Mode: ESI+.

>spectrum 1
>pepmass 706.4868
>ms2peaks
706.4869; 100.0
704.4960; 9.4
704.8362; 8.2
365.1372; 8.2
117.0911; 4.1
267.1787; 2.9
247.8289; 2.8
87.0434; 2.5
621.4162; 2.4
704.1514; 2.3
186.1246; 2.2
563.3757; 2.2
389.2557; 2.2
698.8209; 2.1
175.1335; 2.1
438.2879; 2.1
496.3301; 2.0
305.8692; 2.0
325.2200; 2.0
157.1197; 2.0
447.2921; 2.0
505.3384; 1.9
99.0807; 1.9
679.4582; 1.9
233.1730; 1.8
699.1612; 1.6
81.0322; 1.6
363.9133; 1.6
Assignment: By mass alone: 117.0911 C6H13O2+, 99.0807 C6H11O+, 87.0434 C4H7O2+. No confident formula. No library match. Observed at 632 s.

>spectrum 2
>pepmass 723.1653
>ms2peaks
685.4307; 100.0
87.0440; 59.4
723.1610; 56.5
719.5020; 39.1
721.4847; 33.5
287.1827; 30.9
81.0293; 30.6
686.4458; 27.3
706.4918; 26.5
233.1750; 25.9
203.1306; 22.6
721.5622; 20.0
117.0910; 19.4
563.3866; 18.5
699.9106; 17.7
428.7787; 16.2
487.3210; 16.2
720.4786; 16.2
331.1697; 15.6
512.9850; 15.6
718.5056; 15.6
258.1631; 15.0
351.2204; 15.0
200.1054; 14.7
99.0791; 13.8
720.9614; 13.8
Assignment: By mass alone: 117.0910 C6H13O2+, 87.0440 C4H7O2+. No confident formula. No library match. Observed at 638 s.

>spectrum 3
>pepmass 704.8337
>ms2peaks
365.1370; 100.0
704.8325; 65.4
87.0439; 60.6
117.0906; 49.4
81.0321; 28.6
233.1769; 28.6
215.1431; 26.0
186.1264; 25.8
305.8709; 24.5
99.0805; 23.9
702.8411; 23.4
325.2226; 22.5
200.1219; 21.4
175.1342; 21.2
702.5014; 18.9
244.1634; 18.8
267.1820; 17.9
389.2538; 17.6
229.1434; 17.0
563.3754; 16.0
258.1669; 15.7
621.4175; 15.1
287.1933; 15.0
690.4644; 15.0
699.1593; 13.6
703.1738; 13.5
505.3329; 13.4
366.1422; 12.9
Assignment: By mass alone: 99.0805 C6H11O+, 87.0439 C4H7O2+. No confident formula. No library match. Observed at 628 s.

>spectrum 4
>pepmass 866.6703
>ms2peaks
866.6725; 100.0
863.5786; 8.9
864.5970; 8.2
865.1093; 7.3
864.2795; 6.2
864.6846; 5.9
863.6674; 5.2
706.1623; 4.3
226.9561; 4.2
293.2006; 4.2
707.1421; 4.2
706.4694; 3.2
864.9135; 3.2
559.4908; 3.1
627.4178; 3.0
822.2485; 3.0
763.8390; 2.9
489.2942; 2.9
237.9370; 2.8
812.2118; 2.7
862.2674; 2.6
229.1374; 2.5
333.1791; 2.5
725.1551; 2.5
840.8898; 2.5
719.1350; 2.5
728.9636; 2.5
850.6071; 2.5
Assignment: Best ion formula, uncertain: C48H93NNaO10+. Another ion of the same compound would help confirm this. Observed at 636 s.

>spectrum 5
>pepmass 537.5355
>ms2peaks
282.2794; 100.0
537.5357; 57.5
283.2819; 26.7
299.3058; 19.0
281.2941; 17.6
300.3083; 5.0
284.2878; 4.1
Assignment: Tentatively N-[2-(hexadecanoylamino)ethyl]hexadecanamide, CCCCCCCCCCCCCCCC(=O)NCCNC(=O)CCCCCCCCCCCCCCC or a related isomer (C34H68N2O2, [M+H]+). Class: Fatty Acyls. Confidence 0.68. Observed at 626 s.
Candidates for C34H68N2O2 [M+H]+, with the chance of each: 0.68 N-[2-(hexadecanoylamino)ethyl]hexadecanamide, CCCCCCCCCCCCCCCC(=O)NCCNC(=O)CCCCCCCCCCCCCCC; 0.32 something else
Peak formulas, by exact mass: 281.2941 C18H37N2+; 282.2794 C18H36NO+; 299.3058 C18H39N2O+; 537.5357 precursor

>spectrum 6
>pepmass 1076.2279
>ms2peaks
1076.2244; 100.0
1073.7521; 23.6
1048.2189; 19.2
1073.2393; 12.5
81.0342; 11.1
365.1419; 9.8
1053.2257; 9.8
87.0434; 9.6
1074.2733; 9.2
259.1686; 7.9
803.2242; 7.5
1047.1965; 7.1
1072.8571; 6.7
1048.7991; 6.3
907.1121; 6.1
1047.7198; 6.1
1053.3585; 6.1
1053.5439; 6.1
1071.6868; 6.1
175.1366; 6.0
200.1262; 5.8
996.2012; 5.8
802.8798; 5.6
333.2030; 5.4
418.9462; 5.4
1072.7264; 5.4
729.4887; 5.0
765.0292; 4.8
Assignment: By mass alone: 87.0434 C4H7O2+, 81.0342 C5H5O+. No confident formula. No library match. Observed at 638 s.

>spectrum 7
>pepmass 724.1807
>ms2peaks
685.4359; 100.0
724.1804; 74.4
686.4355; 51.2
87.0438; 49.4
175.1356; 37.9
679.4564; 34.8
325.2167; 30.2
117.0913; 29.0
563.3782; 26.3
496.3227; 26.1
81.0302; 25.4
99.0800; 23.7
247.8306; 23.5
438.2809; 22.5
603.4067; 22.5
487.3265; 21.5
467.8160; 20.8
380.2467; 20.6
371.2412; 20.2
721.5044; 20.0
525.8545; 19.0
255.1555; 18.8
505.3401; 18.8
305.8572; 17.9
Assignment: By mass alone: 117.0913 C6H13O2+, 87.0438 C4H7O2+. No confident formula. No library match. Observed at 647 s.

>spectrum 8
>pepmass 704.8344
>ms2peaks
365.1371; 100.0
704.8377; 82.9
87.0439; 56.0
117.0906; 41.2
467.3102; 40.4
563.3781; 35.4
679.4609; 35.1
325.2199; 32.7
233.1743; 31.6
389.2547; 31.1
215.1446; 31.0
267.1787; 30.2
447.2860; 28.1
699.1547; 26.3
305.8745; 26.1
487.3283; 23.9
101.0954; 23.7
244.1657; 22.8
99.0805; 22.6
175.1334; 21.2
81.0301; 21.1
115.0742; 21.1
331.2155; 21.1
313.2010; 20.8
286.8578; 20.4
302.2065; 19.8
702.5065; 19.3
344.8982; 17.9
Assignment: By mass alone: 99.0805 C6H11O+, 87.0439 C4H7O2+. No confident formula. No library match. Observed at 630 s.

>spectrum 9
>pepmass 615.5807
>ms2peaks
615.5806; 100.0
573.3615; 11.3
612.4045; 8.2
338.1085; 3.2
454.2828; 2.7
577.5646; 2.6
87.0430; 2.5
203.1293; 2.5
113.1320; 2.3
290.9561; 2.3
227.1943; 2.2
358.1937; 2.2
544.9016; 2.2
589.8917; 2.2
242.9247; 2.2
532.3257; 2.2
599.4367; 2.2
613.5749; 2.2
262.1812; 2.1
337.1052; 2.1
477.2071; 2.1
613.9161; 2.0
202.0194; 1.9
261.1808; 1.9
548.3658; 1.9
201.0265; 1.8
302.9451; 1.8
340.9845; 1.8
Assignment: Best ion formula, uncertain: C38H76N2NaO2+. Another ion of the same compound would help confirm this. Observed at 647 s.

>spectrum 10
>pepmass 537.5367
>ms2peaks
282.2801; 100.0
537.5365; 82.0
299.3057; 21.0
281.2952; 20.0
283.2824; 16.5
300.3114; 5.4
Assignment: Tentatively N-[2-(hexadecanoylamino)ethyl]hexadecanamide, CCCCCCCCCCCCCCCC(=O)NCCNC(=O)CCCCCCCCCCCCCCC or a related isomer (C34H68N2O2, [M+H]+). Confidence 0.68. Observed at 627 s.
Candidates for C34H68N2O2 [M+H]+, with the chance of each: 0.68 N-[2-(hexadecanoylamino)ethyl]hexadecanamide, CCCCCCCCCCCCCCCC(=O)NCCNC(=O)CCCCCCCCCCCCCCC; 0.32 something else
Peak formulas, by exact mass: 281.2952 C18H37N2+; 282.2801 C18H36NO+; 299.3057 C18H39N2O+; 537.5365 precursor

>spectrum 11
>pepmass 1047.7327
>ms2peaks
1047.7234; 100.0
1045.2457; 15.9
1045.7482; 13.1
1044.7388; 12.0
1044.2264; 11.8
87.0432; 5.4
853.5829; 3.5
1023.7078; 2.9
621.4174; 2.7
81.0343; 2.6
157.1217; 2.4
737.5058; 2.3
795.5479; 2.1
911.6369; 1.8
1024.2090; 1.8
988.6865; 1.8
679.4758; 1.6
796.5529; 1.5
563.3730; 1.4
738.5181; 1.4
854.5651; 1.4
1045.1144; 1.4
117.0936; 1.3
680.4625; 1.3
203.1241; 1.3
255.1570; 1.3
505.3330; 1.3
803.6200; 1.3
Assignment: By mass alone: 87.0432 C4H7O2+, 81.0343 C5H5O+. No confident formula. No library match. Observed at 631 s.

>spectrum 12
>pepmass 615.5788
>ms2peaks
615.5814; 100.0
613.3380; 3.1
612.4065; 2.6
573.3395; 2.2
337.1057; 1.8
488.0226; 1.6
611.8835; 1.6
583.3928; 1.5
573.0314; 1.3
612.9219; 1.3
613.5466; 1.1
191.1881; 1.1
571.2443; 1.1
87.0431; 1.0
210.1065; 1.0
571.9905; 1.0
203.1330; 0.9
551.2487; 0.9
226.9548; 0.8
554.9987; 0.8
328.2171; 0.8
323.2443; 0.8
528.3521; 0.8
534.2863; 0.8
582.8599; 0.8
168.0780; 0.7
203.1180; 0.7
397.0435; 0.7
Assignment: Best ion formula, uncertain: C38H76N2NaO2+. Another ion of the same compound would help confirm this. Observed at 649 s.

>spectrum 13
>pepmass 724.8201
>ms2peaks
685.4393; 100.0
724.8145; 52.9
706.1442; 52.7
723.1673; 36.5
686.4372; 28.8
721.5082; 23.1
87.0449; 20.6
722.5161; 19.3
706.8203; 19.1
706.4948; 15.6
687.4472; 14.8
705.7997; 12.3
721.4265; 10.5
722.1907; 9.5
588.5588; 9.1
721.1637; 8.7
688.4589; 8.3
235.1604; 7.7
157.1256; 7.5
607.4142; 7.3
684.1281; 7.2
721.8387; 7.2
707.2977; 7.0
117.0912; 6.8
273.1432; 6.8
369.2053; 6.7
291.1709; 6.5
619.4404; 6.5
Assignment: By mass alone: 117.0912 C6H13O2+, 87.0449 C4H7O2+. No confident formula. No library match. Observed at 636 s.

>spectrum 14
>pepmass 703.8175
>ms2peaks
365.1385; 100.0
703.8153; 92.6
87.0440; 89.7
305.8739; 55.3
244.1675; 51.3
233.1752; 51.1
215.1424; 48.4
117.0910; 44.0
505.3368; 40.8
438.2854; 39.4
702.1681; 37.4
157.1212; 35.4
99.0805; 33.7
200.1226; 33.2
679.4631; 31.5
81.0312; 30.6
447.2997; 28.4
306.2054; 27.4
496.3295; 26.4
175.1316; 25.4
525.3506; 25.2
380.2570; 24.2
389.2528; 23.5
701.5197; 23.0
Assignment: By mass alone: 117.0910 C6H13O2+, 99.0805 C6H11O+, 87.0440 C4H7O2+. No confident formula. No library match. Observed at 629 s.

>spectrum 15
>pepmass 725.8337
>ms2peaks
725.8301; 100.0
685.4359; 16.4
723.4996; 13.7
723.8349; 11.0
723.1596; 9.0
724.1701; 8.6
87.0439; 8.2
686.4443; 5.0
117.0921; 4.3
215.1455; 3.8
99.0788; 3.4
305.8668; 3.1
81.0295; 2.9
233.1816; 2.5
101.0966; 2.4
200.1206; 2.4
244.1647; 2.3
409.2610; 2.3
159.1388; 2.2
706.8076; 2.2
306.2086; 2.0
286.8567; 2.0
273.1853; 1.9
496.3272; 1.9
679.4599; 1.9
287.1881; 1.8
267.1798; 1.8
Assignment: By mass alone: 101.0966 C6H13O+, 87.0439 C4H7O2+. No confident formula. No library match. Observed at 645 s.

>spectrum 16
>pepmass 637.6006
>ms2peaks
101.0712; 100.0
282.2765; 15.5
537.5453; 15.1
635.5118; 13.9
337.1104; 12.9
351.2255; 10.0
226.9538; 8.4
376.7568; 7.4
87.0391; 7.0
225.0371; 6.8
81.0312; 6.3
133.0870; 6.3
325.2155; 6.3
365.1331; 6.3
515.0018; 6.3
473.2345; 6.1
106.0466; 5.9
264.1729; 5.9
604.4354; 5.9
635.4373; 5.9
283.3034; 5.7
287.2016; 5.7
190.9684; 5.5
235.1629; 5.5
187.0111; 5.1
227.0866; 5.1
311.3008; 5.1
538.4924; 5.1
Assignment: Likely inorganic or metal-containing ion. This scan alone may not settle the call. Confidence 0.78. Observed at 628 s.

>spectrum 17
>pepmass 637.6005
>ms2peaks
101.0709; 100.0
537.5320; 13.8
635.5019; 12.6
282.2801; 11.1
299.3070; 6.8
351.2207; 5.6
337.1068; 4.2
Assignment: Likely inorganic or metal-containing ion. This scan alone may not settle the call. Confidence 0.78. Observed at 628 s.

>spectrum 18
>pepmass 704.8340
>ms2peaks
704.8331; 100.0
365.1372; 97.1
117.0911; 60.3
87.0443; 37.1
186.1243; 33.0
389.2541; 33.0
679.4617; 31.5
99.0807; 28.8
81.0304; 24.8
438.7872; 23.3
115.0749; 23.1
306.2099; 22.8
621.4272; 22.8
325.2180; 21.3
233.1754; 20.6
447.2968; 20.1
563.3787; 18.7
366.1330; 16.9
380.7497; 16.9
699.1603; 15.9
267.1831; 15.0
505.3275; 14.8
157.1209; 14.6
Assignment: By mass alone: 117.0911 C6H13O2+, 99.0807 C6H11O+, 87.0443 C4H7O2+. No confident formula. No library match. Observed at 631 s.

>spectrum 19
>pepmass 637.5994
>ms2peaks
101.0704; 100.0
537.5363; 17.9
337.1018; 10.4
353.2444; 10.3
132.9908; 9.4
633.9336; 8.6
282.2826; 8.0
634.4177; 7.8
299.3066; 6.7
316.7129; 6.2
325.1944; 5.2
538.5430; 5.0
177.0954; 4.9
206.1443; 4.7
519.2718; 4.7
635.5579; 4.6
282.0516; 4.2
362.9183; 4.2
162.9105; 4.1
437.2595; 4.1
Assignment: Likely inorganic or metal-containing ion. This scan alone may not settle the call. Confidence 0.78. Observed at 626 s.

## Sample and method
Organism or sample type: Homo sapiens
Mass spectrometer: maXis
Preparation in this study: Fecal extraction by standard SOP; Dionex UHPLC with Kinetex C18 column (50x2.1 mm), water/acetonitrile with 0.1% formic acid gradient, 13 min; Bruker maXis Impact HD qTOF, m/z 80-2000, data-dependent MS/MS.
Material: feces
Title: Danone fermentation study
Keywords: fecal, fermentation, fermented foods
